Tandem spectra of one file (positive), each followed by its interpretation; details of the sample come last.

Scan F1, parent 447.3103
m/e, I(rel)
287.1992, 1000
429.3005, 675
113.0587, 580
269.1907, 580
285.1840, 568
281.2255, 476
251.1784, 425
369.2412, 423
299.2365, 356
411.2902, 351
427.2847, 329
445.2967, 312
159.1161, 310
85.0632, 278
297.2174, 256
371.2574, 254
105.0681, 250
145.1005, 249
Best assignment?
Composition C27H43O5+; not identified further. Eluted at 4.0 min.

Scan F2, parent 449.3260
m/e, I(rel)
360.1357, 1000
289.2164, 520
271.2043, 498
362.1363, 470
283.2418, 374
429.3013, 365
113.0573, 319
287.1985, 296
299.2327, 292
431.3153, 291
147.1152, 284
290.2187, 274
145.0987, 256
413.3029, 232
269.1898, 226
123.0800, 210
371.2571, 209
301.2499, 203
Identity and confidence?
Ion C27H45O5+, likely [M+H]+ of C27H44O5; structure open. Eluted at 4.3 min.

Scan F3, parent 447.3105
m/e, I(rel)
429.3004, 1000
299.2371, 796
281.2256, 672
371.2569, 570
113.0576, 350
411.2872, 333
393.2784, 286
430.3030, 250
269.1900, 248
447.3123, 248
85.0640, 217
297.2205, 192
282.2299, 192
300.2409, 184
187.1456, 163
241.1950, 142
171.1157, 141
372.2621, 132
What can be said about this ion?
Ion C27H43O5+, likely [M+H]+ of C27H42O5; structure open. Eluted at 4.4 min.

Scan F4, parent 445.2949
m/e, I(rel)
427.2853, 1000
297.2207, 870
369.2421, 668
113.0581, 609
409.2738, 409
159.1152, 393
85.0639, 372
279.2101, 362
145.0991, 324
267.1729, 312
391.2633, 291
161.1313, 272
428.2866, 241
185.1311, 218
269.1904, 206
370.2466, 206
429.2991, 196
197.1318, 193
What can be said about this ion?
Composition C27H41O5+; not identified further. Eluted at 4.1 min.

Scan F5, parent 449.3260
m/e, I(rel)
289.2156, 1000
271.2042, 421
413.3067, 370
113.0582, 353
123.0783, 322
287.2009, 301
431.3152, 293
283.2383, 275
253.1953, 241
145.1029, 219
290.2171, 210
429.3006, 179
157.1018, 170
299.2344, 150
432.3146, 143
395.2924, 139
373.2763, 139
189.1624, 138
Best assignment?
Ion formula probably C27H45O5+. A better scan would help confirm this. Eluted at 4.1 min.

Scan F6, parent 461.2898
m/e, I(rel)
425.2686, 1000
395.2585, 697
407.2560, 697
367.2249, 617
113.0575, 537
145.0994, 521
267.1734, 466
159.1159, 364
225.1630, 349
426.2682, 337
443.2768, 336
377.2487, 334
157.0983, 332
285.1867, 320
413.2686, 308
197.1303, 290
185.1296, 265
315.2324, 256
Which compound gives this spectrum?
Ion formula probably C27H41O6+. Eluted at 3.7 min.

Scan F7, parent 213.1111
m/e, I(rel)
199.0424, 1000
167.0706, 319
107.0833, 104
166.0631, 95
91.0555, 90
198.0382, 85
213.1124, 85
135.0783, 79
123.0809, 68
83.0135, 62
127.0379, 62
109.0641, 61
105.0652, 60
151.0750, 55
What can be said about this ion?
Ion formula probably C11H17O4+. A better scan would help confirm this. Some main peaks are unassigned, so the spectrum may be mixed. Eluted at 3.2 min.

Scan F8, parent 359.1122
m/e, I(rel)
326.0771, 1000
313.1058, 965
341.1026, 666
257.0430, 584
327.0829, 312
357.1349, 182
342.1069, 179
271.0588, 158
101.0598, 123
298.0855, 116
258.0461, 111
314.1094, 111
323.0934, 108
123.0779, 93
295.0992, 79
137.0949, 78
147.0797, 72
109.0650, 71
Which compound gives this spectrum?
Ion formula probably C19H19O7+. A better scan would help confirm this. Eluted at 4.7 min.

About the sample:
Species: Penicillium aurantiocandidum
Acquired on: impact HD
Preparation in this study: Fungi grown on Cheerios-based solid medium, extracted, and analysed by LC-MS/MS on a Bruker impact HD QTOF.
Medium: Cheerios-based medium
Material: fungal culture extract
Data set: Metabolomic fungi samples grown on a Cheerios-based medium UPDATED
